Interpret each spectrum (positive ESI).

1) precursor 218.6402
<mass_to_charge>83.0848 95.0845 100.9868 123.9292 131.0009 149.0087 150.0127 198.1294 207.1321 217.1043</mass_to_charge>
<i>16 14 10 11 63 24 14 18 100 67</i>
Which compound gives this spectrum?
Not annotated. Retention time: 10.3 min.

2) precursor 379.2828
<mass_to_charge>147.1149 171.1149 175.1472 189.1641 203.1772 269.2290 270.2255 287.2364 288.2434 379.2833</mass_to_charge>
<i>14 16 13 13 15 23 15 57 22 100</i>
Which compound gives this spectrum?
A weak lead: MG 20:4, C23H38O4, [M+H]+. A better scan would help confirm this. Confidence 0.53. Retention time: 9.8 min.
Peaks: 379.2833 C23H39O4+ (precursor) | 288.2434 C20H32O+• | 287.2364 C20H31O+ loss of C3H8O3 | 175.1472 C13H19+

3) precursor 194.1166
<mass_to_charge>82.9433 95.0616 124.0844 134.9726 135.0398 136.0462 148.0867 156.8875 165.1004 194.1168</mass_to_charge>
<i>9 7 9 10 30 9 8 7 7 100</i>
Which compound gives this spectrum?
Best ion formula, uncertain: C11H16NO2+. A better scan would help confirm this. Retention time: 10.0 min.

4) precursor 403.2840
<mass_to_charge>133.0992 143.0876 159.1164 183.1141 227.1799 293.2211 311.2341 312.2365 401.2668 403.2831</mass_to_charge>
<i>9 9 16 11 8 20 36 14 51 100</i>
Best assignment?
The ion is C25H39O4+. Retention time: 9.8 min.

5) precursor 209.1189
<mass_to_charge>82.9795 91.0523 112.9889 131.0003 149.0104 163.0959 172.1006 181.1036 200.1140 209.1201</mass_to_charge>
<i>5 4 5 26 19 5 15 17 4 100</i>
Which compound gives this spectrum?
Unknown. Retention time: 9.8 min.

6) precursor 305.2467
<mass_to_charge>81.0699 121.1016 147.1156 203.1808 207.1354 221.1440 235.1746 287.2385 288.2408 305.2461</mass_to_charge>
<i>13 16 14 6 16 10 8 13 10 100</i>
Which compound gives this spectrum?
The ion is C20H33O2+. Retention time: 10.4 min.

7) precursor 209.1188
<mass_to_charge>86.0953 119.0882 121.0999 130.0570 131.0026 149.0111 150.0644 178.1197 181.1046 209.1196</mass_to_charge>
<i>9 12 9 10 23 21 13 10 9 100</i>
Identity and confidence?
Unassigned. Retention time: 9.7 min.

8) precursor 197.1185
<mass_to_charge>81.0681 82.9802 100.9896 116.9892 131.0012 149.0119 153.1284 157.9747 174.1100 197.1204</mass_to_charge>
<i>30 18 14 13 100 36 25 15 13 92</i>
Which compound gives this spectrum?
Mass differences fit CO2 to 153.1284. Retention time: 9.9 min.

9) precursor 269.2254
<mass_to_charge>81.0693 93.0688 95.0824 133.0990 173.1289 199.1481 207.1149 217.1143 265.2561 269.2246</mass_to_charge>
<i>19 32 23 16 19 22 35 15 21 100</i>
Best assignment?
Best ion formula, uncertain: C20H29+. Retention time: 10.3 min.

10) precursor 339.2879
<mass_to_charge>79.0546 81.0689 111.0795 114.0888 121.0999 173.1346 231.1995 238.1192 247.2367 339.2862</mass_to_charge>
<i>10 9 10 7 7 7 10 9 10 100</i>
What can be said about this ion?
Ion C21H39O3+, likely [M+H]+ of C21H38O3; structure open. Retention time: 10.3 min.

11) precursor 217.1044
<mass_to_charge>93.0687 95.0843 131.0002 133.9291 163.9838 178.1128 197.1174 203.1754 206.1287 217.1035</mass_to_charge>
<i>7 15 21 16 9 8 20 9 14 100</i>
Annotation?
By mass alone: 95.0843 C7H11+, 93.0687 C7H9+. Retention time: 9.8 min.

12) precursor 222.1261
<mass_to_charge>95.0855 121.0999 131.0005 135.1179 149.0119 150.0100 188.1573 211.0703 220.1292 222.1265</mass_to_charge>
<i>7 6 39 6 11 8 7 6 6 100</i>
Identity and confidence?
By mass alone: 95.0855 C7H11+. Retention time: 10.0 min.

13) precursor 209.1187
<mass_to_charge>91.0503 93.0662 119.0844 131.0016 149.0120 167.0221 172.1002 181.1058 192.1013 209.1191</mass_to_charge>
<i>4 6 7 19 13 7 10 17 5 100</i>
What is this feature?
Not annotated. Retention time: 9.8 min.

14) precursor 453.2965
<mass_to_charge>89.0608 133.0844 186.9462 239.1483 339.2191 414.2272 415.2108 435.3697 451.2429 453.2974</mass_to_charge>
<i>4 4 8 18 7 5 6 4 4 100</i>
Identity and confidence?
The ion is C22H46O7P+. A better scan would help confirm this. Retention time: 10.3 min.

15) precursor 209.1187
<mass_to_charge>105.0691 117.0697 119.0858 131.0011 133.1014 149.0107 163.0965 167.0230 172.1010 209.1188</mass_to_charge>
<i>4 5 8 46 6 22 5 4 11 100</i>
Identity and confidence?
By mass alone: 117.0697 C9H9+. Retention time: 9.8 min.

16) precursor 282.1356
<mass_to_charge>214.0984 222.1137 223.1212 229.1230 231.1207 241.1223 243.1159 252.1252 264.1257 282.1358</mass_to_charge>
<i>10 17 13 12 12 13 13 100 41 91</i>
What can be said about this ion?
Mass differences fit CH2O to 252.1252, C2H4O2 to 222.1137. Candidate ion formulas, none certain: C11H24NO5S+ (score 0.10, explains 34%); C14H21ClN3O+ (score 0.08, explains 36%). Retention time: 10.2 min.

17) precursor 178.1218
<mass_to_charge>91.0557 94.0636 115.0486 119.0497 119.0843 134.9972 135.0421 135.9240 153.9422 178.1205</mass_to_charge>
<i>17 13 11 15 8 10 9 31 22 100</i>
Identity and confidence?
Best ion formula, uncertain: C11H16NO+. A better scan would help confirm this. Retention time: 9.9 min.

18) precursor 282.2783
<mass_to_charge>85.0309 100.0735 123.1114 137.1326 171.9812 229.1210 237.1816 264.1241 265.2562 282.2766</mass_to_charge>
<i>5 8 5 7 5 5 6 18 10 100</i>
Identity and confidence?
Best ion formula, uncertain: C18H36NO+. Retention time: 10.3 min.

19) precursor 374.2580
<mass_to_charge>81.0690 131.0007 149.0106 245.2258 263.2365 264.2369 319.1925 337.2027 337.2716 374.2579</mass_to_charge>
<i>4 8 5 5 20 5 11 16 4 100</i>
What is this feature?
By mass alone: 81.0690 C6H9+. Retention time: 9.9 min.

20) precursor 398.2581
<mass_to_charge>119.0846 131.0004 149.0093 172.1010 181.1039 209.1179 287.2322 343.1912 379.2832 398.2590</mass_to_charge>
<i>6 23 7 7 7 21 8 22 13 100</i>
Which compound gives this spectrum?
By mass alone: 119.0846 C9H11+. Retention time: 9.8 min.

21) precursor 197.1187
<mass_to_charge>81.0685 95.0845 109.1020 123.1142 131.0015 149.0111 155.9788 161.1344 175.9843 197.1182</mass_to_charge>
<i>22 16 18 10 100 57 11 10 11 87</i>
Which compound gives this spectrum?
Unassigned. Retention time: 9.8 min.

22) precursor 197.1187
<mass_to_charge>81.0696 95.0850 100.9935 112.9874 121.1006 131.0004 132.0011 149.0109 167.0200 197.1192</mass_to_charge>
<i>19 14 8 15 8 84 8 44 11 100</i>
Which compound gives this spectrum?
By mass alone: 121.1006 C9H13+, 81.0696 C6H9+. Retention time: 9.8 min.

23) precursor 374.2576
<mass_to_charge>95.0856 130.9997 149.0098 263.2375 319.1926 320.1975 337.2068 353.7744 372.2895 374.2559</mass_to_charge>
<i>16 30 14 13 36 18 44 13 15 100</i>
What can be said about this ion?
By mass alone: 95.0856 C7H11+. Retention time: 9.9 min.

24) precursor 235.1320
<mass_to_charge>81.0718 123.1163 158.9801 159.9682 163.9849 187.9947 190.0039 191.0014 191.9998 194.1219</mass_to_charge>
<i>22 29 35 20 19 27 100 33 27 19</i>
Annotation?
By mass alone: 123.1163 C9H15+. Retention time: 10.3 min.

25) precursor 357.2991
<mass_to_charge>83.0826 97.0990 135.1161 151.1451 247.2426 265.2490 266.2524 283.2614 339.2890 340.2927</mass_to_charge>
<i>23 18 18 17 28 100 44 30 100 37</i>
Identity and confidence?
The ion is C21H41O4+. Much of the strong signal is not assigned to this ion. Retention time: 10.3 min.

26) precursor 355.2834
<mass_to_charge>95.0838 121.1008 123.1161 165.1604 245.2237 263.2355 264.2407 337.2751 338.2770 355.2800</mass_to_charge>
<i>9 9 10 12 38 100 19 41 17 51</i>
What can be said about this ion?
By mass alone: 123.1161 C9H15+, 121.1008 C9H13+. Retention time: 9.9 min.

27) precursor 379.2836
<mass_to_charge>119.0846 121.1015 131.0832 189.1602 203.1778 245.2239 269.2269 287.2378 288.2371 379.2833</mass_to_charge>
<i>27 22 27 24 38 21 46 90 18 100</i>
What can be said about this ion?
The ion is C23H39O4+. A better scan would help confirm this. Retention time: 9.8 min.

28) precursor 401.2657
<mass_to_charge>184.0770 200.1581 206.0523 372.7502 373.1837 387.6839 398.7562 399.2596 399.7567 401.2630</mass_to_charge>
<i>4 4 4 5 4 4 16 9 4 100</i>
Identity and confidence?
The ion is C23H38NaO4+. This ion alone may not settle the call. Retention time: 9.8 min.

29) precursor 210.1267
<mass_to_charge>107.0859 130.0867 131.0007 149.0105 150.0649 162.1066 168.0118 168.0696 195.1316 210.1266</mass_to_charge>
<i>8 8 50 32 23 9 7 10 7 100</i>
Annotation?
Not annotated. Retention time: 10.2 min.

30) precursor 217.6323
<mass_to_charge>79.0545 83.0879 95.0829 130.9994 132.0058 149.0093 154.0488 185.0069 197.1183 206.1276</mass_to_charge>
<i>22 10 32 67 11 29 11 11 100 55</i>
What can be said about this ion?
Unassigned. Retention time: 9.9 min.

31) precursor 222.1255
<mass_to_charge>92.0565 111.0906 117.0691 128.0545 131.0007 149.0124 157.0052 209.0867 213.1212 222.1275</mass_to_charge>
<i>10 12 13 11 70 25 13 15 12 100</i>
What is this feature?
By mass alone: 117.0691 C9H9+. Retention time: 10.0 min.

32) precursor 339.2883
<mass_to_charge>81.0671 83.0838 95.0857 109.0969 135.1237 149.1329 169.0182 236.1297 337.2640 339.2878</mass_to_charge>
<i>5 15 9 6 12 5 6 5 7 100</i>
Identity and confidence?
Best ion formula, uncertain: C21H39O3+. Retention time: 10.3 min.

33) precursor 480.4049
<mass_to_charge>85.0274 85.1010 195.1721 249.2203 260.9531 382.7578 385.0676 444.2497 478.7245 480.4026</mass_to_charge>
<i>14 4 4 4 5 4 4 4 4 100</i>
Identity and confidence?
By mass alone: 85.1010 C6H13+, 85.0274 C4H5O2+. Retention time: 9.9 min.

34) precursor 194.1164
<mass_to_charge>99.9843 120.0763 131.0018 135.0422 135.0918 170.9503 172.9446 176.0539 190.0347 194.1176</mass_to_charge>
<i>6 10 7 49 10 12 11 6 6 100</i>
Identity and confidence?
The ion is C11H16NO2+. A better scan would help confirm this. Retention time: 10.1 min.

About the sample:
Organism: Mus musculus
Acquired on: Bruker impact HD (Q-TOF)
Study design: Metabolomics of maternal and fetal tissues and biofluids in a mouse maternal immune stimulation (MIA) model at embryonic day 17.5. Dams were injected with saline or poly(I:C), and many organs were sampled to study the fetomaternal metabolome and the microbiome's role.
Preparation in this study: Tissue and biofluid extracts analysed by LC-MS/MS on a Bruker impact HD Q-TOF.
Time: embryonic day 17.5
Dataset: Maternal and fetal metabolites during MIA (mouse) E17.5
Keywords: Microbiome, pregnancy, fetomaternal
